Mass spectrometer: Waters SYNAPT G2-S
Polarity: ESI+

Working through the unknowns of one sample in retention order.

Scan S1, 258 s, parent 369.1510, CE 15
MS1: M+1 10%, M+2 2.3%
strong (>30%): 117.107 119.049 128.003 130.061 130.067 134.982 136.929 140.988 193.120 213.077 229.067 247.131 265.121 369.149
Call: Ion formula probably C16H26NaO8+. This scan alone may not settle the call. Much of the strong signal is not assigned to this ion.

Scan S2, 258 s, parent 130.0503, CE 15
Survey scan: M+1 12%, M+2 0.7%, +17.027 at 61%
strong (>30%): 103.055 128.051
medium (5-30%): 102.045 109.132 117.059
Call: Ion formula probably C5H8NO3+. Possibly formed in the source.

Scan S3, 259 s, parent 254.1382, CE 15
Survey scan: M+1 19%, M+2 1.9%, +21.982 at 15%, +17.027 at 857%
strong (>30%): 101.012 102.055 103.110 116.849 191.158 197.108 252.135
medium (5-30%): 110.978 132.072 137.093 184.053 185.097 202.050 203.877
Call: Ion formula probably C13H20NO4+. This scan alone may not settle the call. Much of the strong signal is not assigned to this ion.

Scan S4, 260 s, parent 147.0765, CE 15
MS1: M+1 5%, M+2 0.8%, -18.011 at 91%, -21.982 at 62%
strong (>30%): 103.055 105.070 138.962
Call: Ion formula probably C5H11N2O3+. Much of the strong signal is not assigned to this ion.

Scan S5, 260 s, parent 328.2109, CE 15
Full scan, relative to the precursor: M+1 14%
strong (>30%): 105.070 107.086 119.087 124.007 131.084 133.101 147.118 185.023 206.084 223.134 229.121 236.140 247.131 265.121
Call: Ion formula probably C17H30NO5+.
Peak formulas, by exact mass: 105.070 C8H9+ | 107.086 C8H11+ | 119.087 C9H11+ | 131.084 C10H11+ | 133.101 C10H13+ | 147.118 C11H15+ | 223.134 C13H19O3+ | 229.121 C15H17O2+ (C2H13NO3 lost)

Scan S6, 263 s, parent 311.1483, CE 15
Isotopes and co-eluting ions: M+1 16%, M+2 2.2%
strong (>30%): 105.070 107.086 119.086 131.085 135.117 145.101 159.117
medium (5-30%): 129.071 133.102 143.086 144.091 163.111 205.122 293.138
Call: Likely formula C16H22O6 ([M+H]+, ion C16H23O6+).
Peak formulas, by exact mass: 105.070 C8H9+ | 107.086 C8H11+ | 119.086 C9H11+ | 129.071 C10H9+ | 131.085 C10H11+ | 133.102 C10H13+ | 135.117 C10H15+ | 143.086 C11H11+ | 145.101 C11H13+ | 159.117 C12H15+ | 163.111 C11H15O+ | 205.122 C13H17O2+ | 293.138 C16H21O5+ (H2O lost)

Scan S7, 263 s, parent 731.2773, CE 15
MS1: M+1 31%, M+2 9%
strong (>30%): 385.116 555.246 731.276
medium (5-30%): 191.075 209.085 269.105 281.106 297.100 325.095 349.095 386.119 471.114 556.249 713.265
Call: Losses from the precursor: H2O to 713.265, C6H8O6 to 555.246. Candidate ion formulas, none certain: C34H43N4O14+, score 0.13.

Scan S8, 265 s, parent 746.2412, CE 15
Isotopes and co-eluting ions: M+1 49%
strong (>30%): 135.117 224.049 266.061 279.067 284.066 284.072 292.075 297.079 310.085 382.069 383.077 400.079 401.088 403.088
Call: Small ions: 135.117 C10H15+. Candidate ion formulas, none certain: C39H40NO14+, score 0.13.
